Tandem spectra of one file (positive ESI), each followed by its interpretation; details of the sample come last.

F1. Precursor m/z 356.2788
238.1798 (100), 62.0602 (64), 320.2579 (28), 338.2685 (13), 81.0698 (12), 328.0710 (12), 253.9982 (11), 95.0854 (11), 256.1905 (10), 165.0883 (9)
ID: C20H38NO4+; most likely C20H37NO4 as [M+H]+. No structure assigned. Likely class: Organonitrogen compounds. Estimated probability 0.91. RT = 5.0 min.
Peak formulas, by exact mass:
62.0602 = C2H8NO+
81.0698 = C6H9+
95.0854 = C7H11+
238.1798 = C14H24NO2+
256.1905 = C14H26NO3+
320.2579 = C20H34NO2+ loss of 2 H2O
338.2685 = C20H36NO3+ loss of H2O

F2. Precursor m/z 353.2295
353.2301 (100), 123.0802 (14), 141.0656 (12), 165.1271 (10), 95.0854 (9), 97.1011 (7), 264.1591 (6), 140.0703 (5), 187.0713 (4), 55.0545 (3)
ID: Best ion formula, uncertain: C18H34NaO5+. Estimated probability 0.79. RT = 5.0 min.
Peak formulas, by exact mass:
55.0545 = C4H7+
95.0854 = C7H11+
97.1011 = C7H13+
123.0802 = C8H11O+
165.1271 = C11H17O+
353.2301 = C18H34NaO5+ precursor

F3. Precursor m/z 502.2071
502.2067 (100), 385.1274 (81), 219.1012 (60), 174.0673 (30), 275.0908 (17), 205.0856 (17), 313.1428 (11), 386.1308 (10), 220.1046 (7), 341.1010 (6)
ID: Unassigned. RT = 5.0 min

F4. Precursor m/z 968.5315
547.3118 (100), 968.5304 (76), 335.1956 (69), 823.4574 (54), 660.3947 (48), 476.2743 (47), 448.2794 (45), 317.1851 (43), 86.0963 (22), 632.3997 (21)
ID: Low-mass fragments fit 86.0963 C5H12N+. Possible markers: 86.0963 (leucine or isoleucine immonium). RT = 5.0 min

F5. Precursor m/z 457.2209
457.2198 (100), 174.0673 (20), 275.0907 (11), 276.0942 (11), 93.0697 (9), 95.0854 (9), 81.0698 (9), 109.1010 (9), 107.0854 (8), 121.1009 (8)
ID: Composition C26H33O7+; not identified further. A better scan would help confirm this. Estimated probability 0.94. RT = 5.0 min.
Peak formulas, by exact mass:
81.0698 = C6H9+
93.0697 = C7H9+
95.0854 = C7H11+
107.0854 = C8H11+
109.1010 = C8H13+
121.1009 = C9H13+
174.0673 = C11H10O2+•
275.0907 = C15H15O5+
457.2198 = C26H33O7+ precursor

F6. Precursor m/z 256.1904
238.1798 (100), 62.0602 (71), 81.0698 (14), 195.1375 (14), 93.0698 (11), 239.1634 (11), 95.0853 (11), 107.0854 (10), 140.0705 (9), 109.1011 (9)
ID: Tentatively the lipid NAE 12:2;O (C14H25NO3, [M+H]+). Estimated probability 0.52. RT = 5.0 min.
Peak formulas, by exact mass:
62.0602 = C2H8NO+
81.0698 = C6H9+
93.0698 = C7H9+
95.0853 = C7H11+
107.0854 = C8H11+
109.1011 = C8H13+
140.0705 = C7H10NO2+
195.1375 = C12H19O2+ loss of C2H7NO
238.1798 = C14H24NO2+ loss of H2O
239.1634 = C14H23O3+ loss of NH3

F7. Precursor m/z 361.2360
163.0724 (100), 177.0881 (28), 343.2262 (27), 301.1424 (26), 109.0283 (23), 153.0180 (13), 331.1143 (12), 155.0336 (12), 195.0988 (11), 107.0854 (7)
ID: Composition C22H33O4+; not identified further. Some main peaks are unassigned, so the spectrum may be mixed. RT = 5.0 min

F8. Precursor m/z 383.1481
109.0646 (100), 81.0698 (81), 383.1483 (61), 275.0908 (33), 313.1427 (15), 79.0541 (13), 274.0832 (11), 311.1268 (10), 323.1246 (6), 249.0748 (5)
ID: Best ion formula, uncertain: C22H23O6+. This spectrum alone may not be enough to confirm it. Estimated probability 0.55. RT = 5.0 min.
Peak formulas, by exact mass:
79.0541 = C6H7+
81.0698 = C6H9+
109.0646 = C7H9O+
249.0748 = C13H13O5+
274.0832 = C15H14O5+•
275.0908 = C15H15O5+
311.1268 = C19H19O4+ loss of C3H4O2
313.1427 = C19H21O4+ loss of C3H2O2
383.1483 = C22H23O6+ precursor

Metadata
Source: Alternaria
Acquired on: Q Exactive
This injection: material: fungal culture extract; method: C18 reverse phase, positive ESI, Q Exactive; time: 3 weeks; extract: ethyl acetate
Data set: Chemical and Genetic Fungal Diversity
